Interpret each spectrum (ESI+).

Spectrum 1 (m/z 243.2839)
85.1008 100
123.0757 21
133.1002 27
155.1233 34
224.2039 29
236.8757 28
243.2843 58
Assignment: No formula scored well. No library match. It comes off at 7.7 min.

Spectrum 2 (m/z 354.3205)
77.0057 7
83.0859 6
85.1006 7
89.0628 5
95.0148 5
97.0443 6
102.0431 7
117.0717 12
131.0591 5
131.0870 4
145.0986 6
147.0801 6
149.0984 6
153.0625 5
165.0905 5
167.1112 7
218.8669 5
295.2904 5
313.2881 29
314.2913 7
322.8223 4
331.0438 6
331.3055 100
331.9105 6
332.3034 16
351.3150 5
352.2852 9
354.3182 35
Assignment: By mass alone: 85.1006 C6H13+, 83.0859 C6H11+. No formula scored well. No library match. It comes off at 8.1 min.

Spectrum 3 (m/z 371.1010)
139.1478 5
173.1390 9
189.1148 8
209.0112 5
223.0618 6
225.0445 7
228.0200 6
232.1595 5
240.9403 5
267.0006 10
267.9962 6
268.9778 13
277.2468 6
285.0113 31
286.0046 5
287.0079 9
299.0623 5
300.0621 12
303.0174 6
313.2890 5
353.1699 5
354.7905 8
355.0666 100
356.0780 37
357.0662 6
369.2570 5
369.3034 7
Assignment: Likely siloxane background ion. It comes off at 8.2 min.

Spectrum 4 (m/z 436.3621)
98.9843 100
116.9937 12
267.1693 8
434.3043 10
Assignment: Best ion formula, uncertain: C24H52O4P+. The selected precursor is its M+1 isotope peak. It comes off at 8.3 min.

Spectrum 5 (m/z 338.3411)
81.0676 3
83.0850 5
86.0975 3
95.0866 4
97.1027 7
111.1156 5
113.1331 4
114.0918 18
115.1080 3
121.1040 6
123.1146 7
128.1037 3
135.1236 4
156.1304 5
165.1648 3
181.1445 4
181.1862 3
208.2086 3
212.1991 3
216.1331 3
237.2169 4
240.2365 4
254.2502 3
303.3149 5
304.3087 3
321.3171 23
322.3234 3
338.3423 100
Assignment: Composition C22H44NO+; not identified further. This scan alone may not settle the call. It comes off at 8.3 min.

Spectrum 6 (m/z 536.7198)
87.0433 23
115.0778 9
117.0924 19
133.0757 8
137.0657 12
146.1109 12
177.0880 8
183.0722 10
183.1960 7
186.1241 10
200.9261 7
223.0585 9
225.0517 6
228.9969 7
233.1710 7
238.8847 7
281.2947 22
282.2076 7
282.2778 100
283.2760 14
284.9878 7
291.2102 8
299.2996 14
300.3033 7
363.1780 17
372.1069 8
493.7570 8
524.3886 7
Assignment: By mass alone: 133.0757 C8H9N2+, 87.0433 C4H7O2+. No formula scored well. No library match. It comes off at 8.7 min.

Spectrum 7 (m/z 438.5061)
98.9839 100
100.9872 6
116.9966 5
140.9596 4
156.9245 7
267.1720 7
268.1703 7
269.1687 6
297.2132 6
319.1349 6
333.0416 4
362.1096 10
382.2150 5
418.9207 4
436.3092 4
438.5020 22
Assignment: Likely inorganic or metal-containing ion. It comes off at 8.8 min.

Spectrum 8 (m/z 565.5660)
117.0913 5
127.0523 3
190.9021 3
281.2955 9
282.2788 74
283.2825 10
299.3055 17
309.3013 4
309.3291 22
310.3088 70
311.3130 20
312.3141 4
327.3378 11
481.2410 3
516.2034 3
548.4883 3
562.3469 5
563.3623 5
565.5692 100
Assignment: Main product ions: 327.3378 C20H43N2O+, 310.3088 C20H40NO+, 299.3055 C18H39N2O+, 282.2788 C18H36NO+. Likely N-[2-(hexadecanoylamino)ethyl]octadecanamide, CCCCCCCCCCCCCCCCCC(=O)NCCNC(=O)CCCCCCCCCCCCCCC or a close isomer (C36H72N2O2, [M+H]+). It comes off at 8.8 min.
Chance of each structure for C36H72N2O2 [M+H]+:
- N-[2-(hexadecanoylamino)ethyl]octadecanamide, CCCCCCCCCCCCCCCCCC(=O)NCCNC(=O)CCCCCCCCCCCCCCC 0.71
- none of these 0.29

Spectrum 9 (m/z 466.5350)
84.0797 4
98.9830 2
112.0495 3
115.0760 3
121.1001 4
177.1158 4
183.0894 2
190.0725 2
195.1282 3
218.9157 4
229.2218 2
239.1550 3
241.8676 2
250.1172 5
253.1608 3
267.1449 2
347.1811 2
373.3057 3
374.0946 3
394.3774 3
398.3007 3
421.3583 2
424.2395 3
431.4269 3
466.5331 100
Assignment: Best ion formula, uncertain: C32H68N+. This scan alone may not settle the call. It comes off at 8.8 min.

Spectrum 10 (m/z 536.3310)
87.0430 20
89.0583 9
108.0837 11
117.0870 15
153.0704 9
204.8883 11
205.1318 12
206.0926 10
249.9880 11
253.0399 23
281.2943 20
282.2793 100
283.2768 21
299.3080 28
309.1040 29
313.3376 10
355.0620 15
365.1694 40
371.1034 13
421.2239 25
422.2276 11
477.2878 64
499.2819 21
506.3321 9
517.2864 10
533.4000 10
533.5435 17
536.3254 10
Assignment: By mass alone: 87.0430 C4H7O2+. No formula scored well. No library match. It comes off at 8.9 min.

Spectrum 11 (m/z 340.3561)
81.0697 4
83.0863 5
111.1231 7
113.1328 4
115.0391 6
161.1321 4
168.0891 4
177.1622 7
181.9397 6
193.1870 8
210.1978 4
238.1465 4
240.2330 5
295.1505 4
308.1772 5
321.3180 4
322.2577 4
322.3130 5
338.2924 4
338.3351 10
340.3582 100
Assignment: Best ion formula, uncertain: C22H46NO+. This scan alone may not settle the call. It comes off at 8.9 min.

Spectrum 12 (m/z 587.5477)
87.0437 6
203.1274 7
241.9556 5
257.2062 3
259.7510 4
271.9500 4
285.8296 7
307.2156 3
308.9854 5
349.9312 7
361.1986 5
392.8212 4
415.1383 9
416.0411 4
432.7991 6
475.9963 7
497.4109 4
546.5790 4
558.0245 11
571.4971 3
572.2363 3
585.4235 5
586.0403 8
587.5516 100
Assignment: Best ion formula, uncertain: C36H72N2NaO2+. Another ion of the same compound would help confirm this. It comes off at 8.9 min.

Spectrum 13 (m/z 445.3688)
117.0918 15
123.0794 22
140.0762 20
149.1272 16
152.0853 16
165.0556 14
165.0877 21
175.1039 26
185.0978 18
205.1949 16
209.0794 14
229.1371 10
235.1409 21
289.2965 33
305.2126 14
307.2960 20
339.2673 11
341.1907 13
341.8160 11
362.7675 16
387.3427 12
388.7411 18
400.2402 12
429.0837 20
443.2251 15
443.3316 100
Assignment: Best ion formula, uncertain: C29H49O3+. This scan alone may not settle the call. It comes off at 8.9 min.

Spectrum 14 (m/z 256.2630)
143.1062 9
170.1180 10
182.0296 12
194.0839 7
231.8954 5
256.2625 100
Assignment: Best ion formula, uncertain: C16H34NO+. It comes off at 9.0 min.

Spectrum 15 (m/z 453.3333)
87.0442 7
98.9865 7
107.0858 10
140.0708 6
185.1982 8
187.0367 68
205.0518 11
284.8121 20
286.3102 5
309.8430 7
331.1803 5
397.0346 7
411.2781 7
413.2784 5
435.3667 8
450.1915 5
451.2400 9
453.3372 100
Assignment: Best ion formula, uncertain: C30H45O3+. This scan alone may not settle the call. It comes off at 9.2 min.

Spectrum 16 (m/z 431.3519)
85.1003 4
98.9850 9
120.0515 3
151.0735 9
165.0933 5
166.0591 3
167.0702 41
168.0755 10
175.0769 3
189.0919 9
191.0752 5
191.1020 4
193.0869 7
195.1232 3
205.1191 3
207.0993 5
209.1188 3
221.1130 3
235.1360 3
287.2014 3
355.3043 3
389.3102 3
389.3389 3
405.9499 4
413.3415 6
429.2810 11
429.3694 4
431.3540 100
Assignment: Mass differences fit H2O to 413.3415. Main product ions: 413.3415 C28H45O2+, 167.0702 C9H11O3+. Composition C28H47O3+; not identified further. It comes off at 9.2 min.

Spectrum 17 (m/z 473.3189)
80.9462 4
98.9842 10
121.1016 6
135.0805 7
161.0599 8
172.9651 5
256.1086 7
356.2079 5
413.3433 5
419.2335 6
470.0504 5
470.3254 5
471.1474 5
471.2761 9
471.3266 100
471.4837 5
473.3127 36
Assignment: By mass alone: 135.0805 C9H11O+, 121.1016 C9H13+. No formula scored well. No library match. It comes off at 9.2 min.

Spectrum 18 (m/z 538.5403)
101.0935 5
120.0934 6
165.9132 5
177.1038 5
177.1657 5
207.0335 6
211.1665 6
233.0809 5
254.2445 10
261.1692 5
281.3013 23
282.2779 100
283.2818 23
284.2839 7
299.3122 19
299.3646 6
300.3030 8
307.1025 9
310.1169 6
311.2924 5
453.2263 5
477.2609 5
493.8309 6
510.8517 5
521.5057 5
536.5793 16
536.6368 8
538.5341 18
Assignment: Best ion formula, uncertain: C34H69N2O2+. The selected precursor is its M+1 isotope peak. It comes off at 9.3 min.

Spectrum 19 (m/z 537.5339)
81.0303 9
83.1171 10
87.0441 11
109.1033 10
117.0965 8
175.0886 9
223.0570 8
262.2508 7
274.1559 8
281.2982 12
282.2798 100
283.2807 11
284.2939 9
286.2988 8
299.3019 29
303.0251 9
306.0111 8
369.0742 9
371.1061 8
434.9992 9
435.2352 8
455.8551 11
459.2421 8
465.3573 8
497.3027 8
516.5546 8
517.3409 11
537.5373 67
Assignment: C34H69N2O2+; most likely C34H68N2O2 as [M+H]+. No structure assigned. Class: Fatty Acyls. It comes off at 9.3 min.
Chance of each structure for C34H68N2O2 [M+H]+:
- N-[2-(hexadecanoylamino)ethyl]hexadecanamide, CCCCCCCCCCCCCCCC(=O)NCCNC(=O)CCCCCCCCCCCCCCC 0.38
- 2-hexyl-N-[2-(2-hexyldecanoylamino)ethyl]decanamide, CCCCCCCCC(CCCCCC)C(=O)NCCNC(=O)C(CCCCCC)CCCCCCCC 0.04
- none of these 0.58

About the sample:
Mass spectrometer: maXis
Study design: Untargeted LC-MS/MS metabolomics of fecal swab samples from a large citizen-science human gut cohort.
Run type: blank
Dataset: AmericanGut3K dataset
Keywords: Fecal
MassIVE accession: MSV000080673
